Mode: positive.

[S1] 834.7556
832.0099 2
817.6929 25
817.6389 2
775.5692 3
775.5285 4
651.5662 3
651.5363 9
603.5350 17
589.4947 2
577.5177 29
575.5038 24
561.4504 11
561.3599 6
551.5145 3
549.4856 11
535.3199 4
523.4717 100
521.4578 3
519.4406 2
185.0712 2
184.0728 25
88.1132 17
Tentative composition C52H100NO6+. A better scan would help confirm this. (p = 0.89). It comes off at 576 s.
Fragment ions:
  m/z 603.5350 C39H71O4+
  m/z 575.5038 C37H67O4+
  m/z 523.4717 C33H63O4+
  m/z 184.0728 C9H12O4+•

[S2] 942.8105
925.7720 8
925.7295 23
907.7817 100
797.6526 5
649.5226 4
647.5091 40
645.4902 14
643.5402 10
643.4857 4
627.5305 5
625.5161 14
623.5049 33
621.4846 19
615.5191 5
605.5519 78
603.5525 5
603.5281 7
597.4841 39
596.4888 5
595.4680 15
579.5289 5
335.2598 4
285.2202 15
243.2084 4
Ion formula C57H109NNaO7+; adduct and structure open. Another ion of the same compound would help confirm this. It comes off at 577 s.

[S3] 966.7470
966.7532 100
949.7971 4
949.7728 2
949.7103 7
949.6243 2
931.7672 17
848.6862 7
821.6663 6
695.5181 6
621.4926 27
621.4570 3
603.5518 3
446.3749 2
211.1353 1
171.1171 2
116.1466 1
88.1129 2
Fragments with one fitting formula: 171.1171 C13H15+, 88.1129 C5H14N+. It comes off at 585 s.

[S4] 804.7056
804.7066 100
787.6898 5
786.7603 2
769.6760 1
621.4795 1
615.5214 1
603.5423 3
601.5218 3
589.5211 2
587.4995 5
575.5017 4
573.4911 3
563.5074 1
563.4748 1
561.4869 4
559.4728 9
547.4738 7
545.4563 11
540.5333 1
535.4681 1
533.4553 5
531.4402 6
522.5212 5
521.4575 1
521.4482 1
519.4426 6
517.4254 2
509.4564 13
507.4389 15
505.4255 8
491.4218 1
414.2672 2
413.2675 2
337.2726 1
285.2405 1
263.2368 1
Ion formula C50H94NO6+; adduct and structure open. (p = 0.98). It comes off at 586 s.
Fragment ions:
  m/z 804.7066 C50H94NO6+ precursor
  m/z 769.6760 C50H89O5+ (loss of H2O + NH3)
  m/z 601.5218 C39H69O4+
  m/z 589.5211 C38H69O4+
  m/z 573.4911 C37H65O4+
  m/z 563.5074 C36H67O4+
  m/z 561.4869 C36H65O4+
  m/z 559.4728 C36H63O4+
  m/z 547.4738 C35H63O4+
  m/z 545.4563 C35H61O4+
  m/z 531.4402 C34H59O4+
  m/z 521.4575 C33H61O4+
  m/z 519.4426 C33H59O4+
  m/z 517.4254 C33H57O4+
  m/z 509.4564 C32H61O4+
  m/z 505.4255 C32H57O4+
  m/z 263.2368 C18H31O+

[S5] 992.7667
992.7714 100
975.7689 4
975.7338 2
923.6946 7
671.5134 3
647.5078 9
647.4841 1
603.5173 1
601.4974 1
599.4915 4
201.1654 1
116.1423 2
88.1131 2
Tentative composition C65H102NO6+. (p = 0.88). It comes off at 590 s.
Fragment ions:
  m/z 992.7714 C65H102NO6+ precursor
  m/z 975.7689 C65H101NO5+•
  m/z 671.5134 C41H69NO6+•
  m/z 647.4841 C46H63O2+
  m/z 603.5173 C42H67O2+
  m/z 599.4915 C38H65NO4+•

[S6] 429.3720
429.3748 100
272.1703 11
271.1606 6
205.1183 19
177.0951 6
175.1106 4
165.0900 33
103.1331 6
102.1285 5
Tentative composition C29H49O2+. A better scan would help confirm this. It comes off at 590 s.

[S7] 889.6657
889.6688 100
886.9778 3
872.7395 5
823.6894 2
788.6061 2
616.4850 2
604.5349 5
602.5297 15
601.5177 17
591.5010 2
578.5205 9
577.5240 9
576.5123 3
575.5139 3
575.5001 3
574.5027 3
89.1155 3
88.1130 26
Tentative composition C55H94KO6+. Another ion of the same compound would help confirm this. It comes off at 591 s.

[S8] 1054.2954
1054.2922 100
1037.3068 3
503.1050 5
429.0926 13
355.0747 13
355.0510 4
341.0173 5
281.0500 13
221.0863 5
Likely siloxane background ion. (p = 0.95). It comes off at 595 s.

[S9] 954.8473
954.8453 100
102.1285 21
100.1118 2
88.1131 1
Tentative composition C61H112NO6+. (p = 0.55). It comes off at 602 s.

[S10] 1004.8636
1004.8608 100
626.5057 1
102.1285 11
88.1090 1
Tentative composition C65H114NO6+. (p = 0.89). It comes off at 603 s.

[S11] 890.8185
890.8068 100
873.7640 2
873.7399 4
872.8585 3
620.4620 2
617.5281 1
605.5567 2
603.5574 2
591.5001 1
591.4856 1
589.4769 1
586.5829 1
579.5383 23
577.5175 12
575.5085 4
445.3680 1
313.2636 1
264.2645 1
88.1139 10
Ion C56H108NO6+, likely [M+NH4]+ of C56H104O6; structure open. It comes off at 610 s.

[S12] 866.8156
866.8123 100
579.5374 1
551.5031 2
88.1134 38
Tentative composition C54H108NO6+. It comes off at 617 s.

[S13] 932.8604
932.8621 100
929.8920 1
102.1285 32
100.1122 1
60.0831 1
Tentative composition C59H114NO6+. A better scan would help confirm this. (p = 0.67). It comes off at 620 s.

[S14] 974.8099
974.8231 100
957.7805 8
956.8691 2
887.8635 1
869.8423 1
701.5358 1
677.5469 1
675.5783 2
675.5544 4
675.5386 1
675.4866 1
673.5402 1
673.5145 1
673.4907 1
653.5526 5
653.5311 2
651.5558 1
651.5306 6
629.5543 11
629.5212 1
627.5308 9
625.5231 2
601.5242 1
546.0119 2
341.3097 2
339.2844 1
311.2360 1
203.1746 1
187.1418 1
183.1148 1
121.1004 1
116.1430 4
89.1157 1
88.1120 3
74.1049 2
Fragments with one fitting formula: 116.1430 C7H18N+, 88.1120 C5H14N+. It comes off at 623 s.

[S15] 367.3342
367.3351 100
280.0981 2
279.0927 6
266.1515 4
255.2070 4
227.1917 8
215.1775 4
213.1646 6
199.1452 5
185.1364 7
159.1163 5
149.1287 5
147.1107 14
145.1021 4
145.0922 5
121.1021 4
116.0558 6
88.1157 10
Fragments with one fitting formula: 149.1287 C6H17N2O2+, 145.1021 C11H13+, 121.1021 C9H13+. It comes off at 631 s.

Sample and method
Method: QTOF positive mode
Run type: pooled QC
Dataset: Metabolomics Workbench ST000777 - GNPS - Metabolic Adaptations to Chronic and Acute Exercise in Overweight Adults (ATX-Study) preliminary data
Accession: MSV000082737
